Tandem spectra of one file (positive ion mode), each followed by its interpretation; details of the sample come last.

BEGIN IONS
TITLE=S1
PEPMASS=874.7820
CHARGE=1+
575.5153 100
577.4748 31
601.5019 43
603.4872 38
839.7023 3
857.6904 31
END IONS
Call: Ion formula C55H104NO6+; adduct and structure open. This scan alone may not settle the call. RT = 1653 s

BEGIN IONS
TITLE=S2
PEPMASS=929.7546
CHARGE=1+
597.4533 11 C38H61O5+
599.4700 18
600.4132 4
603.4902 5
623.4683 8 C40H63O5+
625.4794 50
626.4629 7
647.4623 100 C40H64NaO5+
648.4564 17
649.4641 13
651.4886 5
673.4622 43
674.4656 8
911.6935 5
END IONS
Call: Tentative composition C59H102NaO6+. RT = 1647 s

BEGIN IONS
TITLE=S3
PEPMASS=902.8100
578.5463 8
579.5357 7 C37H71O4+
599.5336 6
600.5323 17
601.5641 29
602.5599 46 C40H74O3+•
603.5312 54
604.5480 35 C35H74NO6+
605.5345 34 C38H71NO4+•
628.5709 9
629.5342 10
867.6826 14
884.9672 17
885.7888 100 C57H105O6+ (NH3 lost)
END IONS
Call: Tentative composition C57H108NO6+. Class: Glycerolipids. This scan alone may not settle the call. (p = 0.87). RT = 1666 s

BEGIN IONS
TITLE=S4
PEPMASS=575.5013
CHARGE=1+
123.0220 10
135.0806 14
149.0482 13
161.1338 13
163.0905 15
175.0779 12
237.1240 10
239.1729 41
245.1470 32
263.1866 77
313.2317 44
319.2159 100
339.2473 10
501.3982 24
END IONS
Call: Tentative composition C37H67O4+. This scan alone may not settle the call. Some main peaks are unassigned, so the spectrum may be mixed. RT = 1634 s

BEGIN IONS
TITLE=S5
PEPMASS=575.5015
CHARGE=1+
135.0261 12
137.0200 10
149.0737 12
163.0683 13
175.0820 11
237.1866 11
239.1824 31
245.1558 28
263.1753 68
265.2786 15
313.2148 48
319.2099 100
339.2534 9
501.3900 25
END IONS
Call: Ion formula C37H67O4+; adduct and structure open. This scan alone may not settle the call. Some main peaks are unassigned, so the spectrum may be mixed. RT = 1659 s

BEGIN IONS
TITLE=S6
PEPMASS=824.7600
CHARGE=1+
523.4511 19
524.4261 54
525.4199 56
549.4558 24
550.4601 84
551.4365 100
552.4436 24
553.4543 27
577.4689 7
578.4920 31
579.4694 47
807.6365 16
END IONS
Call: Tentative composition C51H100NO6+. What was isolated is the M+2 isotope of that ion. RT = 1655 s

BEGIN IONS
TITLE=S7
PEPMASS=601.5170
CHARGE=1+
93.0696 8 C7H9+
95.0853 31 C7H11+
97.1009 10 C7H13+
107.0854 7 C8H11+
109.1010 21 C8H13+
121.1011 17 C9H13+
123.1168 13 C9H15+
135.1168 16 C10H15+
137.1325 7 C10H17+
149.1324 10 C11H17+
263.2370 16 C18H31O+
265.2525 13 C18H33O+
545.4933 7 C36H65O3+ (C3H4O lost)
601.5193 100 precursor
END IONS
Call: Tentative composition C39H69O4+. (p = 0.85). RT = 1659 s

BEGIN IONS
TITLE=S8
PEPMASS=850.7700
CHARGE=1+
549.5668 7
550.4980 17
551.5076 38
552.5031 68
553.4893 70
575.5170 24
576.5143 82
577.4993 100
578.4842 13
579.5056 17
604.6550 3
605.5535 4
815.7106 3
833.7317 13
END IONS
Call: Tentative composition C53H102NO6+. What was isolated is the M+2 isotope of that ion. RT = 1664 s

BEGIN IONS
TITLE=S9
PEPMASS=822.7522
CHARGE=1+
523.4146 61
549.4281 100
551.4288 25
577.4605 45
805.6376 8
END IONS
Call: Tentative composition C51H100NO6+. This scan alone may not settle the call. Some main peaks are unassigned, so the spectrum may be mixed. RT = 1653 s

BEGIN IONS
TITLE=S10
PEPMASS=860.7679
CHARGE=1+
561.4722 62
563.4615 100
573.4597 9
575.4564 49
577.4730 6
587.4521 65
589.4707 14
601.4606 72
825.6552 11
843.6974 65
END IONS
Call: Tentative composition C54H102NO6+. RT = 1642 s

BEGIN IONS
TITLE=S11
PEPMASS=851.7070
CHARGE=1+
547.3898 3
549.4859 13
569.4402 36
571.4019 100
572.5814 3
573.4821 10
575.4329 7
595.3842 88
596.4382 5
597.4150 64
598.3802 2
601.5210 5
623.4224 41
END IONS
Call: Tentative composition C53H96NaO6+. This scan alone may not settle the call. RT = 1630 s

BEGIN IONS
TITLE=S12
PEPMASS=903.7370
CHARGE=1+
597.4465 33 C36H62NaO5+
599.4828 23
601.4835 11 C38H65O5+
603.4810 9
619.4348 28 C38H60NaO5+
621.4507 100 C38H62NaO5+
622.4706 17
623.4626 98 C38H64NaO5+
624.4464 16
625.4786 65 C38H66NaO5+
626.4865 9
647.4536 59
648.4509 8
649.4532 7
END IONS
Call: Likely formula C57H100O6 ([M+Na]+, ion C57H100NaO6+). Class: Glycerolipids. This scan alone may not settle the call. (p = 0.84). RT = 1643 s

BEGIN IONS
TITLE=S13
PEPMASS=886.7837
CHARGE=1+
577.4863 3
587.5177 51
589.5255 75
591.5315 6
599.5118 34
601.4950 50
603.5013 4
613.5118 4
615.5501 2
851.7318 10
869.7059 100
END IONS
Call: Ion formula C56H104NO6+; adduct and structure open. RT = 1645 s

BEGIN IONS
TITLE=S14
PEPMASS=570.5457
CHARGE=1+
93.0696 5 C7H9+
95.0853 37 C7H11+
97.1012 9 C7H13+
109.1010 23 C8H13+
111.1172 6 C8H15+
121.1011 17 C9H13+
123.1168 11 C9H15+
135.1169 19 C10H15+
137.1326 5 C10H17+
149.1325 9 C11H17+
225.2213 18 C15H29O+
254.2859 10
272.2966 22
570.5476 100 precursor
END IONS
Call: Tentative composition C35H72NO4+. This scan alone may not settle the call. (p = 0.65). RT = 1651 s

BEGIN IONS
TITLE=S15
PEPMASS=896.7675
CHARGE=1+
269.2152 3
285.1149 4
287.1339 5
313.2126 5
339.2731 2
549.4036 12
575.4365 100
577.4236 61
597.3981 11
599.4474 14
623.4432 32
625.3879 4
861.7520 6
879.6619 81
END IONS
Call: Tentative composition C57H102NO6+. Some main peaks are unassigned, so the spectrum may be mixed. RT = 1629 s

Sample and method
Organism: Homo sapiens
Mass spectrometer: LTQ Velos ETD
This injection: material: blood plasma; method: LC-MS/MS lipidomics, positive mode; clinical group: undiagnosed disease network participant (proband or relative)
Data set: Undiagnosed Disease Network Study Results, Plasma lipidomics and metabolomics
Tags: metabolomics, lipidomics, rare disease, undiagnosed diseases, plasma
